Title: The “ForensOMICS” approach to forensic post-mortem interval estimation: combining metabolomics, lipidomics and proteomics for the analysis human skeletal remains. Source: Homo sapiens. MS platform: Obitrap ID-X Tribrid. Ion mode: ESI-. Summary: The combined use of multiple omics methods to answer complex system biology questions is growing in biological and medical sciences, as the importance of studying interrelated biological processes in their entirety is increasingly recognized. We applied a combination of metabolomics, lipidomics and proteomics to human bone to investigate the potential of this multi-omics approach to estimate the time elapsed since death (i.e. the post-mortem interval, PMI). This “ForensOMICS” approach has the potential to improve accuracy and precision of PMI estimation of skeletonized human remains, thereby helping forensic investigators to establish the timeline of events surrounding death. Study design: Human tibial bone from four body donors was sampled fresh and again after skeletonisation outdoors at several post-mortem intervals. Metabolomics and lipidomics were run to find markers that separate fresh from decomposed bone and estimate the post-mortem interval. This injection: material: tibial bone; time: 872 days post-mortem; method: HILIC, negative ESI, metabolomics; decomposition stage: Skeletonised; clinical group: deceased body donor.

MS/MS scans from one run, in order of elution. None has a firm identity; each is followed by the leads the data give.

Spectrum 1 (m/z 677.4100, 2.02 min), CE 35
115.039 181 C5H7O3-
131.034 165 C5H7O4-
143.034 207 C6H7O4-
163.060 179 C6H11O5-
169.122 597 C10H17O2-
197.154 285 C12H21O2-
205.071 238 C8H13O6-
295.226 728 C18H31O3-
297.242 833 C18H33O3-
299.258 486 C18H35O3-
305.214 165
311.221 557 C18H31O4-
317.208 198 C20H29O3-
323.258 192 C20H35O3-
339.198 380
345.242 999 C22H33O3-
363.251 178 C22H35O4-
479.248 793 C22H39O11-
507.280 206 C24H43O11-
609.470 507
631.449 414
677.407 317 C34H61O13- (precursor)
Interpretation: Best ion formula, uncertain: C34H61O13-. Confidence 0.57. The spectrum may be mixed.
Structure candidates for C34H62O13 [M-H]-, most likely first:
  CCCCCCCCCC(CC(=O)O)OC(=O)CC(CCCCCCC)OC1OC(C)C(O)C(O)C1OC1OC(C)C(O)C(O)C1O, p=19%
  CCCCCCCCCC(CC(=O)OC(CCCCCCC)CC(=O)O)OC1OC(C)C(O)C(O)C1OC1OC(C)C(O)C(O)C1O, p=8%
  CCCCCCCCCC(CC(=O)O)OC(=O)CC(CCCCCCC)OC1OC(C)C(O)C(OC2OC(C)C(O)C(O)C2O)C1O, p=7%
  CCCCCCCCCC(CC(=O)O)OC(=O)CC(CCCCCCC)OC1OC(C)C(O)C(O)C1(O)C1OC(C)C(O)C(O)C1O, p=4%
  other, p=62%

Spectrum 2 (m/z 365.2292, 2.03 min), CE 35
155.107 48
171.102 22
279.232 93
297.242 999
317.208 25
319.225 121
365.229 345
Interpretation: Precursor loses CH2O2 to 319.225. Tentative formulas, best first: C21H33O5- (score 0.29, explains 90%). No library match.

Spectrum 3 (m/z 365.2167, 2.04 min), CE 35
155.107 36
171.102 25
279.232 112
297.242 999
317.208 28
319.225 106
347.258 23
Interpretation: Tentative formulas, best first: C21H33O3S- (score 0.44, explains 90%). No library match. The spectrum may be mixed.

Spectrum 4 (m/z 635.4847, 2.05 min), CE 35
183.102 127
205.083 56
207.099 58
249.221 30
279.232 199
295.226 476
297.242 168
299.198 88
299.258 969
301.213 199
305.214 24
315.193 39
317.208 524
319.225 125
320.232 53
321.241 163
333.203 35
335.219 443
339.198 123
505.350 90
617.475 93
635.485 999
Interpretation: Tentative formulas, best first: C38H67O7- (score 0.65, explains 94%); C33H67N2O9- (score 0.23, explains 100%). If right, neutral C38H68O7, [M-H]-. Under C38H67O7-: peaks explained: 617.475 C38H65O6-, 505.350 C30H49O6-, 339.198 C22H27O3-, 335.219 C20H31O4-, 321.241 C20H33O3-, 319.225 C20H31O3-, 317.208 C20H29O3-, 301.213 C20H29O2-, 299.258 C18H35O3-, 299.198 C20H27O2-, 297.242 C18H33O3-, 295.226 C18H31O3-, 279.232 C18H31O2-, 183.102 C10H15O3-. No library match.

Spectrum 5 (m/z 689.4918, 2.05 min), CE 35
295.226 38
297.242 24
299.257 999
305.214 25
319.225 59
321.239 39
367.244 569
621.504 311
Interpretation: Tentative formulas, best first: C41H70O6P- (score 0.76, explains 97%). Under C41H70O6P-: fragments: 319.225 C20H31O3-, 299.257 C18H35O3-. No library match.

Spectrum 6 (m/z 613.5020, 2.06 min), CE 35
155.143 35
251.237 40 C17H31O-
295.226 999 C18H31O3-
299.258 699 C18H35O3-
313.237 88 C18H33O4-
Interpretation: Best ion formula, uncertain: C36H69O7-. Another ion of the same compound would help confirm this. Confidence 0.55.

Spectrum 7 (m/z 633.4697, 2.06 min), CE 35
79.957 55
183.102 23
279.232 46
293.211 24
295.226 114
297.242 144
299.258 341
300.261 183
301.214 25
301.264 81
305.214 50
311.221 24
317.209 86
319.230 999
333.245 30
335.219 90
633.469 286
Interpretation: Formula: undetermined. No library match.

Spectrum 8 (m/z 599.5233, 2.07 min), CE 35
299.258 999 C18H35O3-
Interpretation: The ion is C36H71O6-. A better scan would help confirm this. Confidence 0.97.

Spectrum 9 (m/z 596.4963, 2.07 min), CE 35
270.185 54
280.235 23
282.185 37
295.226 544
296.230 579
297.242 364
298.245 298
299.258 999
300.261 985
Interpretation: The ion is C36H67O6-. What was isolated is the M+1 isotope of that ion. Confidence 0.91.

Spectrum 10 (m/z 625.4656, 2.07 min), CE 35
155.143 30
171.102 58 C9H15O3-
251.237 35
286.180 31
291.195 24
293.211 30
295.226 999 C18H31O3-
296.230 79
299.258 240 C18H35O3-
300.261 32
301.264 32
305.214 200 C19H29O3-
309.242 191 C19H33O3-
311.221 80 C18H31O4-
312.224 56
313.236 72 C18H33O4-
315.252 221 C18H35O4-
326.275 39
327.216 83 C18H31O5-
327.252 30
327.276 30
329.232 93 C18H33O5-
Interpretation: C36H65O8-; most likely C36H66O8 as [M-H]-. No structure assigned. A better scan would help confirm this. Confidence 0.90.

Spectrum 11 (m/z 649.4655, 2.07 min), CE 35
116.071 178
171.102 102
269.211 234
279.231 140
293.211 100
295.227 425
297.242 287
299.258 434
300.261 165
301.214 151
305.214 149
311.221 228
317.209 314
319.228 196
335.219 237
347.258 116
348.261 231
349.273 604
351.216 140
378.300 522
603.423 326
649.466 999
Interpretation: Precursor loses C2H6O to 603.423. Formula: undetermined. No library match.

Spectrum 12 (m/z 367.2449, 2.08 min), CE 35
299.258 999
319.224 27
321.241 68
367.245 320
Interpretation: Tentative formulas, best first: C21H35O5- (score 0.73, explains 100%). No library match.

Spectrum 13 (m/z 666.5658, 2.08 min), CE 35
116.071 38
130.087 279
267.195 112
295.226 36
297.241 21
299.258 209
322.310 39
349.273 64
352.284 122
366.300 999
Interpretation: Tentative formulas, best first: C40H76NO6- (score 0.74, explains 89%). Under C40H76NO6-: main product ions: 366.300 C22H40NO3-, 352.284 C21H38NO3-, 349.273 C22H37O3-, 299.258 C18H35O3-, 267.195 C16H27O3-, 130.087 C6H12NO2-. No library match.

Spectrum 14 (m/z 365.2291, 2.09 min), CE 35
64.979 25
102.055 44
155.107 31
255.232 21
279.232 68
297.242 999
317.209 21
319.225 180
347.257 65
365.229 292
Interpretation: Precursor loses CH2O2 to 319.225. Formula: undetermined. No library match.

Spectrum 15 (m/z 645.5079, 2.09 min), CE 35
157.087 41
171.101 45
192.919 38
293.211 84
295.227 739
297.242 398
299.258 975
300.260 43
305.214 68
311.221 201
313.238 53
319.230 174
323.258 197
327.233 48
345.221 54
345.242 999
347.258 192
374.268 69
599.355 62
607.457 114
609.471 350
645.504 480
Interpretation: Tentative formulas, best first: C40H69O6- (score 0.79, explains 84%). If right, neutral C40H70O6, [M-H]-. Under C40H69O6-: fragment formulas: 347.258 C22H35O3-, 345.242 C22H33O3-, 345.221 C25H29O-, 327.233 C22H31O2-, 323.258 C20H35O3-, 319.230 C20H31O3-, 313.238 C18H33O4-, 311.221 C18H31O4-, 305.214 C19H29O3-, 299.258 C18H35O3-, 297.242 C18H33O3-, 295.227 C18H31O3-, 293.211 C18H29O3-, 171.101 C9H15O3-, 157.087 C8H13O3-. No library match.
